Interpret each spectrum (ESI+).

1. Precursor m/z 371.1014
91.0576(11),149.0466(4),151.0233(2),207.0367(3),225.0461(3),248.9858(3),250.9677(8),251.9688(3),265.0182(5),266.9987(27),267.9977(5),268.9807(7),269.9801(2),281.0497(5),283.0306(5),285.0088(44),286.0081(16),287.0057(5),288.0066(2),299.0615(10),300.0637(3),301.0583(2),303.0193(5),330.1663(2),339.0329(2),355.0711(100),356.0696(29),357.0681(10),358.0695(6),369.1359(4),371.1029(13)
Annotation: Reads as siloxane background ion. Observed at 10.1 min.

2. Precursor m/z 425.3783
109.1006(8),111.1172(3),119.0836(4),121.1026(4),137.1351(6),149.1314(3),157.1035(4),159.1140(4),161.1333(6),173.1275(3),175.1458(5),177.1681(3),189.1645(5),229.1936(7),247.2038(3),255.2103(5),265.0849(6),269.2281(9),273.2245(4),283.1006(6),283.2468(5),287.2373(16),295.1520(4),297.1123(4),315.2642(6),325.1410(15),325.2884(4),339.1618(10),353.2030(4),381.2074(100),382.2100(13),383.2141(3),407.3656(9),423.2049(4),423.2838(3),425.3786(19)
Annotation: The ion is C30H49O+. This scan alone may not settle the call. Much of the strong signal is not assigned to this ion. Observed at 10.1 min.

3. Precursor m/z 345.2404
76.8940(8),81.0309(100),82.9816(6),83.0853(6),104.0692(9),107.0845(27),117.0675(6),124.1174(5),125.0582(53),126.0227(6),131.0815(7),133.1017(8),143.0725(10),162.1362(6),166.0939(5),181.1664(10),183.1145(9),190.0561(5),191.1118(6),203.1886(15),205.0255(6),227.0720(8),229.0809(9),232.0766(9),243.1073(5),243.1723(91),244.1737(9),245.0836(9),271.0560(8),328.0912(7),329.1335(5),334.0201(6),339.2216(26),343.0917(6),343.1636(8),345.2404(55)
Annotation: Tentative composition C20H34NaO3+. Observed at 10.1 min.
Annotated peaks: 345.2404 = C20H34NaO3+ (precursor); 243.1723 = C15H24NaO+ (C5H10O2 lost); 133.1017 = C10H13+; 107.0845 = C8H11+; 83.0853 = C6H11+; 81.0309 = C3H6NaO+

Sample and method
Source: Citrus sinensis
MS platform: maXis 4G
Preparation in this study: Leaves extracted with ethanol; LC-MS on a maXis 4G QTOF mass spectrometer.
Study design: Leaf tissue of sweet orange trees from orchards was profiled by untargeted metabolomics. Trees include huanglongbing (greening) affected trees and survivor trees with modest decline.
Extract: ethanol
Material: leaf
Method: maXis 4G LC-MS
Dataset: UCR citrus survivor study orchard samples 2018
